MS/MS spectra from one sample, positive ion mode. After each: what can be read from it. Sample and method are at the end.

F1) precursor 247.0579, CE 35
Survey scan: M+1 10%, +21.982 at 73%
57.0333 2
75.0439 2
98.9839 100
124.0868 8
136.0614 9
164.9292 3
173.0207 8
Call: Likely glycero-3-phospho-(1'-glycerol), O=P(O)(OCC(O)CO)OCC(O)CO (C6H15O8P, [M+H]+). Retention time: 11.6 min.
Chance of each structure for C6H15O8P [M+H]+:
glycero-3-phospho-(1'-glycerol), O=P(O)(OCC(O)CO)OCC(O)CO (0.70)
O=P(O)(OCC(O)CO)OC(CO)CO (0.04)
something else (0.26)
Peak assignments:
98.9839: H4O4P+
173.0207: C3H10O6P+ loss of C3H6O2

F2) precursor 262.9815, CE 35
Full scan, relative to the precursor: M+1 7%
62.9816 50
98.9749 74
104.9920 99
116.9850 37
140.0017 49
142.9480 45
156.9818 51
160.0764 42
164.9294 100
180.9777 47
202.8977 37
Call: Likely inorganic or metal-containing ion. Retention time: 11.6 min.

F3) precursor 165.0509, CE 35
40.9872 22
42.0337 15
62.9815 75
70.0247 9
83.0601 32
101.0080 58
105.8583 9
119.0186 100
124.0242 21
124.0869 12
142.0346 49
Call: Likely magnesium adduct ion: MgC6H9N2O2+. The spectrum may be mixed. Retention time: 11.6 min.

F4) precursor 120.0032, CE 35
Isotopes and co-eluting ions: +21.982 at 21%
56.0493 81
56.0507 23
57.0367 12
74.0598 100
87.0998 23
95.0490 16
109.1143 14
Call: Formula: undetermined. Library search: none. Retention time: 11.6 min.

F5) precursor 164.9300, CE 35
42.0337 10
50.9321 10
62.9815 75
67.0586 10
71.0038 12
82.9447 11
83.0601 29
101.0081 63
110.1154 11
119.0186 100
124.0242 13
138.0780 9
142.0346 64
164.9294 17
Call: Formula: undetermined. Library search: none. The spectrum may be mixed. Retention time: 11.6 min.

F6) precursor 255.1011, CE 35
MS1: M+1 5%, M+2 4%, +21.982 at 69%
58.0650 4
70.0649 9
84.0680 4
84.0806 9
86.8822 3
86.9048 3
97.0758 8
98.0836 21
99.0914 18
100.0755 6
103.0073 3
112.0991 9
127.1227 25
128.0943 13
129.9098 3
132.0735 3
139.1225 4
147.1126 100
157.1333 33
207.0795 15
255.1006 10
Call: Ion formula probably C8H19N2O5S+. Retention time: 11.7 min.
Chance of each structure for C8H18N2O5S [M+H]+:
O=S(=O)(O)CC[N+]1([O-])CCN(CCO)CC1 (in silico) (0.16)
something else (0.84)
Peak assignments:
70.0649: C4H8N+
84.0806: C5H10N+
97.0758: C5H9N2+
99.0914: C5H11N2+
100.0755: C5H10NO+
127.1227: C7H15N2+
147.1126: C6H15N2O2+
157.1333: C8H17N2O+ loss of H2O4S
207.0795: C7H15N2O3S+ loss of CH4O2
255.1006: C8H19N2O5S+ precursor

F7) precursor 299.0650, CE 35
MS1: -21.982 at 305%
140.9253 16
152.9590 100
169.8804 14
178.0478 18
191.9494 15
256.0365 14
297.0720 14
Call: Likely inorganic or metal-containing ion. Retention time: 11.7 min.

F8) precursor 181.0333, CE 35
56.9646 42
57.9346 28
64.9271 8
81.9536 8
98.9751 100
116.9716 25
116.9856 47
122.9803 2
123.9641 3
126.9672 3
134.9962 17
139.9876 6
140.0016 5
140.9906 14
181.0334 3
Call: Likely inorganic or metal-containing ion. The spectrum may be mixed. Retention time: 11.8 min.

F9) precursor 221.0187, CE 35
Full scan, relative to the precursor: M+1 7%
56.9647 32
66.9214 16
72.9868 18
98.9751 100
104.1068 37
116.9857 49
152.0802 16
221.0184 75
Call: Ion formula C5H11NaO6P+; adduct and structure open. Possibly formed in the source. Some main peaks are unassigned, so the spectrum may be mixed. Retention time: 11.8 min.

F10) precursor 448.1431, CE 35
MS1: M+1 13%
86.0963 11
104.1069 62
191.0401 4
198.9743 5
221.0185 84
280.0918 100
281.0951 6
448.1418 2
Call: By mass alone: 104.1069 C5H14NO+, 86.0963 C5H12N+. Formula: undetermined. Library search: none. Retention time: 11.8 min.

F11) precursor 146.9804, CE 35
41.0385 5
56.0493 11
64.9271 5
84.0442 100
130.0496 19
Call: Likely inorganic or metal-containing ion. A better scan would help confirm this. The spectrum may be mixed. Retention time: 11.8 min.

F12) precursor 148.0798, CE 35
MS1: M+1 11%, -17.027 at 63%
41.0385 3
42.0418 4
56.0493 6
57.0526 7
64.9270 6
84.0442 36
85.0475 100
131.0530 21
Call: Ion formula C5H11N2O3+; adduct and structure open. The selected precursor is its M+1 isotope peak. Retention time: 11.9 min.

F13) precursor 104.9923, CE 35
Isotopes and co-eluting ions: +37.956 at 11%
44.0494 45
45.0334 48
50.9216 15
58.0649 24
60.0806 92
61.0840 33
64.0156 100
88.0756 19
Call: Formula: undetermined. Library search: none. Retention time: 11.9 min.

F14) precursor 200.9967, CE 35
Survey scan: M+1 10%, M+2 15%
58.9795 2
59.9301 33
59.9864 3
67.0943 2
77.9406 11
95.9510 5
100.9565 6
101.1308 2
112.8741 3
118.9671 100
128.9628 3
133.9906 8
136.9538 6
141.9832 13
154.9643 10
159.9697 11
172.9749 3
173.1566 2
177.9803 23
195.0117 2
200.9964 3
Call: Likely inorganic or metal-containing ion. Retention time: 11.9 min.

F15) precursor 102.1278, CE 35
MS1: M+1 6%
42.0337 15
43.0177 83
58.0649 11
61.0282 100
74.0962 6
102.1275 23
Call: Ion formula C6H16N+; adduct and structure open. Some main peaks are unassigned, so the spectrum may be mixed. Retention time: 11.9 min.

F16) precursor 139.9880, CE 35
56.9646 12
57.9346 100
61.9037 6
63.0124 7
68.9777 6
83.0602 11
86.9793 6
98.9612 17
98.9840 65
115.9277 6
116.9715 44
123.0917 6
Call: Likely inorganic or metal-containing ion. A better scan would help confirm this. The spectrum may be mixed. Retention time: 11.9 min.

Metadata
Organism: Homo sapiens
Instrument: Thermo Orbitrap Fusion Lumos Tribrid
Study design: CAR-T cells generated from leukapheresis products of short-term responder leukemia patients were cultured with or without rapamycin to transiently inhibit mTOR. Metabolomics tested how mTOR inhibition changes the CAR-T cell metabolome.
Material: CAR-T cells
Health: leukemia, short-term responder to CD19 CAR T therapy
Method: HILIC positive mode
Treatment: rapamycin (mTOR inhibitor)
Project: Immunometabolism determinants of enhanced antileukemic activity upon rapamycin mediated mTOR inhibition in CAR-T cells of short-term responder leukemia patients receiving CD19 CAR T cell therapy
